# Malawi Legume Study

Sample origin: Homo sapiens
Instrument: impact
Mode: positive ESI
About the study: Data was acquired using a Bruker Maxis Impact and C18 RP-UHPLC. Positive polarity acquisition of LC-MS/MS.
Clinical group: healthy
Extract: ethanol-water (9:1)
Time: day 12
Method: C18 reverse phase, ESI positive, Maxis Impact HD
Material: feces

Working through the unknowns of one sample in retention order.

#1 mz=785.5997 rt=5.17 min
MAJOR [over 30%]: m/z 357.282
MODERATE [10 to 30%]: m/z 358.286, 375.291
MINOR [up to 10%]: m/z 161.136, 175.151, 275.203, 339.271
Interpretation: Best ion formula, uncertain: C48H81O8+. A better scan would help confirm this. Some main peaks are unassigned, so the spectrum may be mixed.

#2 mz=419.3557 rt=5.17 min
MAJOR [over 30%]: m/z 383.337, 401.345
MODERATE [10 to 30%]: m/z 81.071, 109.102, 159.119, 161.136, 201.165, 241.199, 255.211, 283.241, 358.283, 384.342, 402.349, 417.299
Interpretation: Best ion formula, uncertain: C24H51O3S+. Estimated probability 0.76.
Ranked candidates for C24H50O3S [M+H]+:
  1-(2-hydroxydodecylsulfinyl)dodecan-2-ol, CCCCCCCCCCC(O)CS(=O)CC(O)CCCCCCCCCC (7%)
  1-(3-hydroxydodecylsulfinyl)dodecan-3-ol, CCCCCCCCCC(O)CCS(=O)CCC(O)CCCCCCCCC (3%)
  other (90%)
Peak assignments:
  m/z 401.345 C24H49O2S+ loss of H2O
  m/z 383.337 C24H47OS+ loss of 2 H2O
  m/z 161.136 C9H21S+
  m/z 109.102 C8H13+
  m/z 81.071 C6H9+

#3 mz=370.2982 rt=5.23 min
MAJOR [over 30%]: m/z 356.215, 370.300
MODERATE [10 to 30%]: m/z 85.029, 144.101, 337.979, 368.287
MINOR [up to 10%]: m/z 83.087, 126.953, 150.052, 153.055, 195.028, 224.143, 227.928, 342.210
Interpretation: By mass alone: 85.029 C4H5O2+, 83.087 C6H11+.

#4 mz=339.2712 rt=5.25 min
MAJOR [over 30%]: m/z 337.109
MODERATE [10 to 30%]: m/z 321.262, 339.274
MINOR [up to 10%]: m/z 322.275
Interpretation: Best ion formula, uncertain: C24H35O+. A better scan would help confirm this. Some main peaks are unassigned, so the spectrum may be mixed.

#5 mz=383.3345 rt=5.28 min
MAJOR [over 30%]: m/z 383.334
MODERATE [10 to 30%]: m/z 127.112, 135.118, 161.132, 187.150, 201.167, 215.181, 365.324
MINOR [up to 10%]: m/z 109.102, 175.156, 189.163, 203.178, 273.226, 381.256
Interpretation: Mass differences fit H2O to 365.324. By mass alone: 135.118 C10H15+, 109.102 C8H13+.

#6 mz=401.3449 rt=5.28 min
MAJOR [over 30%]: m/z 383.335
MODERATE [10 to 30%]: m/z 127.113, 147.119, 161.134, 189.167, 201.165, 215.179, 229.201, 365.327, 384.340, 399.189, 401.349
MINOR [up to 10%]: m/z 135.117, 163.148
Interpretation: The ion is C27H45O2+. A better scan would help confirm this.

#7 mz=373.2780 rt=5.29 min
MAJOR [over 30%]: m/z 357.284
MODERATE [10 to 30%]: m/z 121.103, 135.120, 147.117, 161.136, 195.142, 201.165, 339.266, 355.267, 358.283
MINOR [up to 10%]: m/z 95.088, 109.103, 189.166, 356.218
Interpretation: Mass differences fit H2O to 355.267. Tentative formulas, best first: C21H41O3S+ (score 0.55, explains 42%). Under C21H41O3S+: peaks explained: 355.267 C21H39O2S+, 201.165 C15H21+, 189.166 C11H25S+, 161.136 C9H21S+, 147.117 C11H15+.

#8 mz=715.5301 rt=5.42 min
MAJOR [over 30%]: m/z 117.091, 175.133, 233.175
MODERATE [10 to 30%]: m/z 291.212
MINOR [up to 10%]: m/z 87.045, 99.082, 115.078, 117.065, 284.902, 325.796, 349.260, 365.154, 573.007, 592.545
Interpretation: Best ion formula, uncertain: C36H71N6O8+. This spectrum alone may not be enough to confirm it. Estimated probability 0.61.
Ranked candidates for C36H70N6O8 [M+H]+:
  CC(C)CCCCCCCCCC(=O)N(O)CCCCCNC(=O)CCC(=O)N(O)CCCCCNC(=O)CCC(=O)N(O)CCCCCN (13%)
  CCCCCCCCCCCCC(=O)N(O)CCCCCNC(=O)CCC(=O)N(O)CCCCCNC(=O)CCC(=O)N(O)CCCCCN (7%)
  other (80%)
Peak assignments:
  m/z 175.133 C9H19O3+
  m/z 117.091 C6H13O2+
  m/z 87.045 C4H7O2+
